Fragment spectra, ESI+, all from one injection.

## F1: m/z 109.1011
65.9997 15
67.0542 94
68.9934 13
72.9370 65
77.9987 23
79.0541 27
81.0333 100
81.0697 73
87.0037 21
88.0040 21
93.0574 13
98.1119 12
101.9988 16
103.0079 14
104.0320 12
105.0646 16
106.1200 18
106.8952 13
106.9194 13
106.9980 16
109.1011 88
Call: Best ion formula, uncertain: C8H13+. Possibly formed in the source. Retention 2.2 min.

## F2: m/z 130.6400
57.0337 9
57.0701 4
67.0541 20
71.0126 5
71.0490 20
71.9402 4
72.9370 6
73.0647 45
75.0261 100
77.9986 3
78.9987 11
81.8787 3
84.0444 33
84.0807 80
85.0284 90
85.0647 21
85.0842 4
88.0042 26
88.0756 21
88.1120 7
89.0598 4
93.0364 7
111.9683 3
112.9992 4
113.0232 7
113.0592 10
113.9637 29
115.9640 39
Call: Unknown. Retention 2.2 min.

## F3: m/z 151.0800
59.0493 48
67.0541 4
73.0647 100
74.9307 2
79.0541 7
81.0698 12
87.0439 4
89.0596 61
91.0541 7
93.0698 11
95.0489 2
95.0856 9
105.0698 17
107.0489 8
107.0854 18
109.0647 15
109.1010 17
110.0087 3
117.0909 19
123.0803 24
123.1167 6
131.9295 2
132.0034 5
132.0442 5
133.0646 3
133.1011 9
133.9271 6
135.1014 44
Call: Low-mass fragments fit 117.0909 C6H13O2+, 89.0596 C4H9O2+, 73.0647 C4H9O+, 59.0493 C3H7O+. Retention 2.2 min.

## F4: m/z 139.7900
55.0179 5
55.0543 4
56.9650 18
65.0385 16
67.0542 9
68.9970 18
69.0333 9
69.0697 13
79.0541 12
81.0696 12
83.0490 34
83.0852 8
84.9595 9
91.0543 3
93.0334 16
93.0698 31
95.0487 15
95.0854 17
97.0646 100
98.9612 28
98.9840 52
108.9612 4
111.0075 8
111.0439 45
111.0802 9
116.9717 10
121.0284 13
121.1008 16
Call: Unassigned. Retention 2.2 min.

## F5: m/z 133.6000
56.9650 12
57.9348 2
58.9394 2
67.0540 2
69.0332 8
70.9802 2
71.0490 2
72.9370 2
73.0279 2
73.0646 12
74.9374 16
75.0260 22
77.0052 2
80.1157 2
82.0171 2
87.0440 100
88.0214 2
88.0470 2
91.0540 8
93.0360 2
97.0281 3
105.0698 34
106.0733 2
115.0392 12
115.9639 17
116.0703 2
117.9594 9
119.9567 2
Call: No confident match or formula. Retention 2.3 min.

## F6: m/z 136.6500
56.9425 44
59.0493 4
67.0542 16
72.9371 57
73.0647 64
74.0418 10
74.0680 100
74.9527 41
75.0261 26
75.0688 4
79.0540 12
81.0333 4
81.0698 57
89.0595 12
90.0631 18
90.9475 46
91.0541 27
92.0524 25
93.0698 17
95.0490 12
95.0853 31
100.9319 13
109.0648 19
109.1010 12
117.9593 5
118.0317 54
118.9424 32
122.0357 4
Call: Not annotated. Retention 2.3 min.

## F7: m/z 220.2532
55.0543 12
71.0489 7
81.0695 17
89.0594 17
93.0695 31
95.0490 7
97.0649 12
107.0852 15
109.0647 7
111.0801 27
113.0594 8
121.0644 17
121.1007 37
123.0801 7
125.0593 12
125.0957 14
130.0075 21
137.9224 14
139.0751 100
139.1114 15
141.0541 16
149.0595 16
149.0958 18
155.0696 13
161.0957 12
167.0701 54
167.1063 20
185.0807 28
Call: No confident match or formula. Retention 2.3 min.

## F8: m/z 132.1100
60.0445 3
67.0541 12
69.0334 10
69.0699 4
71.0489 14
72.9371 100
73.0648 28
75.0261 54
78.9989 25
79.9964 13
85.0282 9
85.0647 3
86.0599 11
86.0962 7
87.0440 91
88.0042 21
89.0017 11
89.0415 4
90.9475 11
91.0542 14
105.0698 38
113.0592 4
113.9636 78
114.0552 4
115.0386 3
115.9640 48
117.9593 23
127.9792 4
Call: Best ion formula, uncertain: C7H15O2+. What was isolated is the M+1 isotope of that ion. Retention 2.3 min.

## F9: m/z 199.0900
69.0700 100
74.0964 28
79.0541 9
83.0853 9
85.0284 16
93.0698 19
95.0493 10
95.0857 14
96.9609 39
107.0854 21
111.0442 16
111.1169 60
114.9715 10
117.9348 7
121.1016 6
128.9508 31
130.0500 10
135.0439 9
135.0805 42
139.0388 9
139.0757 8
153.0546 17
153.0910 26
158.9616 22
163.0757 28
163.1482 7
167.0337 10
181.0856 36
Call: Formula candidates: C9H15N2OS+, score 0.10. Low-mass fragments fit 135.0805 C9H11O+, 121.1016 C9H13+, 111.1169 C8H15+, 107.0854 C8H11+, 95.0857 C7H11+, 95.0493 C6H7O+, 93.0698 C7H9+, 83.0853 C6H11+, 79.0541 C6H7+, 74.0964 C4H12N+, 69.0700 C5H9+. Retention 2.3 min.

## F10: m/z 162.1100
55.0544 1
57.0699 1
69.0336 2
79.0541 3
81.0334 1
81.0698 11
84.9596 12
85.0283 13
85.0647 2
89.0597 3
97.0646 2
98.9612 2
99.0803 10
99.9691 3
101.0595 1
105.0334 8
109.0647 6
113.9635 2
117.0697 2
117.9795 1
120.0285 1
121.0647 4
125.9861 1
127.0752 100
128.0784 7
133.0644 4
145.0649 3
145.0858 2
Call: Unassigned. Retention 2.3 min.

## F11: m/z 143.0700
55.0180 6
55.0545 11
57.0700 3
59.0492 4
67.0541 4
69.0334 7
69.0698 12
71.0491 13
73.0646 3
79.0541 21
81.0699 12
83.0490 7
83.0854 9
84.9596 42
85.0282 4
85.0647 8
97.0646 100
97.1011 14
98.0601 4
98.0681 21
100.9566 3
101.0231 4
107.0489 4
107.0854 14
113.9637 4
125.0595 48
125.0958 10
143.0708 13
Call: C7H11O3+; most likely C7H10O3 as [M+H]+. No structure assigned. Confidence 0.79. Retention 2.3 min.
Peak formulas, by exact mass: 143.0708 C7H11O3+ (precursor) | 125.0595 C7H9O2+ (loss of H2O) | 107.0489 C7H7O+ (loss of 2 H2O) | 101.0231 C4H5O3+ (loss of C3H6) | 97.0646 C6H9O+ (loss of CH2O2) | 85.0647 C5H9O+ (loss of C2H2O2) | 83.0490 C5H7O+ (loss of C2H4O2) | 81.0699 C6H9+ (loss of CH2O3) | 79.0541 C6H7+ (loss of CH2O2 + H2O) | 71.0491 C4H7O+ (loss of C3H4O2) | 69.0698 C5H9+ (loss of C2H2O3) | 69.0334 C4H5O+ (loss of C3H6O2) | 59.0492 C3H7O+ (loss of C4H4O2) | 55.0545 C4H7+ (loss of C3H4O3) | 55.0180 C3H3O+ (loss of C4H8O2)

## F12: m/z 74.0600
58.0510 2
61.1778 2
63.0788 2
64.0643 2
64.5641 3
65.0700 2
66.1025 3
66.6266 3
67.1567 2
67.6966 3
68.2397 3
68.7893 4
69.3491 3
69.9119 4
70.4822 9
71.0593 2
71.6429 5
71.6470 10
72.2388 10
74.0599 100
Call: Best ion formula, uncertain: C3H8NO+. Retention 2.4 min.

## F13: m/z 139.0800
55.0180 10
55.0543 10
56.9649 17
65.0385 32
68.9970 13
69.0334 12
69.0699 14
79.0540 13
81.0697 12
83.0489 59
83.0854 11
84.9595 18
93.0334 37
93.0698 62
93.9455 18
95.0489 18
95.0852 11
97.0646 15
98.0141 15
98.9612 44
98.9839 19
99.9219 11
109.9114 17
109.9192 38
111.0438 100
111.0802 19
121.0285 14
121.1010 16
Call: No annotation. Retention 2.4 min.

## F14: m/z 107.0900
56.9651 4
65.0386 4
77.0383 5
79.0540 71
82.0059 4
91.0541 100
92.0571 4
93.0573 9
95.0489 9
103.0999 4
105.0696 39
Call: No annotation. Retention 2.4 min.

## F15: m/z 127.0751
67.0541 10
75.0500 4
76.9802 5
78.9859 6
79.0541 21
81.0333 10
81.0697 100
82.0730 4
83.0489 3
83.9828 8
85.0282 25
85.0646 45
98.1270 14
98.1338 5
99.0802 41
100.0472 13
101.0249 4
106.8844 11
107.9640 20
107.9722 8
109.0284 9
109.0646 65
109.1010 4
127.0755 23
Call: C7H11O2+; most likely C7H10O2 as [M+H]+. No structure assigned. Confidence 0.87. Retention 2.4 min.
Possible structures for C7H10O2 [M+H]+ (probability): 0.12 CC1CC(C)C(=O)C1=O | 0.04 1-Cyclohexene-1-carboxylic acid, O=C(O)C1=CCCCC1 | 0.03 5,5-dimethyl-3-methylenedihydrofuran-2-one, C=C1CC(C)(C)OC1=O | 0.03 C=CC1(C)CCC(=O)O1 | 0.78 something else
Peak formulas, by exact mass: 127.0755 C7H11O2+ (precursor) | 109.0646 C7H9O+ (loss of H2O) | 99.0802 C6H11O+ (loss of CO) | 85.0646 C5H9O+ (loss of C2H2O) | 85.0282 C4H5O2+ (loss of C3H6) | 81.0697 C6H9+ (loss of CH2O2) | 81.0333 C5H5O+ (loss of C2H6O) | 79.0541 C6H7+ (loss of CH4O2) | 67.0541 C5H7+ (loss of C2H4O2)

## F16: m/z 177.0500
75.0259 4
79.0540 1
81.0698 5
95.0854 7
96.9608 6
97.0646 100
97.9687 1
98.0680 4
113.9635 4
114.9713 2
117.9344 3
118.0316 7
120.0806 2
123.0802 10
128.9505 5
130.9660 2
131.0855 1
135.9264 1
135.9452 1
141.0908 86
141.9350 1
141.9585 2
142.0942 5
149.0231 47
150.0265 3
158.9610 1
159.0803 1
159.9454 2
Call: No confident match or formula. Retention 2.4 min.

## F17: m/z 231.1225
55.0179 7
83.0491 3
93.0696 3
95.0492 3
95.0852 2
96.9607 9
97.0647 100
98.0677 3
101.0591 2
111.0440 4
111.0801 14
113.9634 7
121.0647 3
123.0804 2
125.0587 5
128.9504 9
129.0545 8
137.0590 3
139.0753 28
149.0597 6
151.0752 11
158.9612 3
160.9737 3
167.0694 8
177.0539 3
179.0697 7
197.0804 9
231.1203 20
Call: Best ion formula, uncertain: C11H19O5+. The call may need more than this one scan. Confidence 0.82. Retention 2.5 min.
Possible structures for C11H18O5 [M+H]+ (probability): 0.13 dimethyl 4-oxononanedioate, COC(=O)CCCCC(=O)CCC(=O)OC | 0.87 something else
Peak formulas, by exact mass: 231.1203 C11H19O5+ (precursor) | 197.0804 C10H13O4+ (loss of CH6O) | 179.0697 C10H11O3+ (loss of CH8O2) | 167.0694 C9H11O3+ (loss of C2H8O2) | 151.0752 C9H11O2+ (loss of C2H8O3) | 149.0597 C9H9O2+ (loss of C2H10O3) | 139.0753 C8H11O2+ (loss of C3H8O3) | 129.0545 C6H9O3+ | 125.0587 C7H9O2+ | 111.0801 C7H11O+ | 97.0647 C6H9O+ | 55.0179 C3H3O+

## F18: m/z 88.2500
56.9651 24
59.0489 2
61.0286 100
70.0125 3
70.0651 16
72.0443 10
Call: No confident match or formula. Retention 2.5 min.

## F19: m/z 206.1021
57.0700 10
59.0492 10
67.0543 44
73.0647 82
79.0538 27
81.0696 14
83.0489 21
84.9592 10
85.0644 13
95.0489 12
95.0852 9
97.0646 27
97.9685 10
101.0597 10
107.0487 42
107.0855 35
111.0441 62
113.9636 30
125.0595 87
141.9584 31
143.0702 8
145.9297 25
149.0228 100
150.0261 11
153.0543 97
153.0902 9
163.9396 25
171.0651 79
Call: Best ion formula, uncertain: C8H16NO5+. Confidence 0.84. Retention 2.5 min.
Peak formulas, by exact mass: 171.0651 C8H11O4+ (loss of H2O + NH3) | 153.0543 C8H9O3+ (loss of 2 H2O + NH3) | 143.0702 C7H11O3+ (loss of CH5NO2) | 125.0595 C7H9O2+ (loss of CH7NO3) | 111.0441 C6H7O2+ (loss of C2H9NO3) | 107.0487 C7H7O+ (loss of CH9NO4) | 101.0597 C5H9O2+ | 97.0646 C6H9O+ | 95.0852 C7H11+ | 95.0489 C6H7O+ | 85.0644 C5H9O+ | 83.0489 C5H7O+ | 81.0696 C6H9+ | 79.0538 C6H7+ | 73.0647 C4H9O+ | 67.0543 C5H7+ | 59.0492 C3H7O+ | 57.0700 C4H9+

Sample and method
Organisms in the study include: Bacteria, Fungi
MS platform: Q Exactive Plus
Preparation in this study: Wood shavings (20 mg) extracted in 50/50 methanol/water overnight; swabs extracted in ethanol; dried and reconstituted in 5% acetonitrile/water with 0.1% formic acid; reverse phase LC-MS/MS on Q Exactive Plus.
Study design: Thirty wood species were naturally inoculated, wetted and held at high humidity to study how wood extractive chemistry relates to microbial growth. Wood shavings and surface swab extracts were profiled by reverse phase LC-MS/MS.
Material: wood shavings extract
Extract: 50% methanol soak
Method: reverse phase LC-MS/MS, Q Exactive Plus
Dataset: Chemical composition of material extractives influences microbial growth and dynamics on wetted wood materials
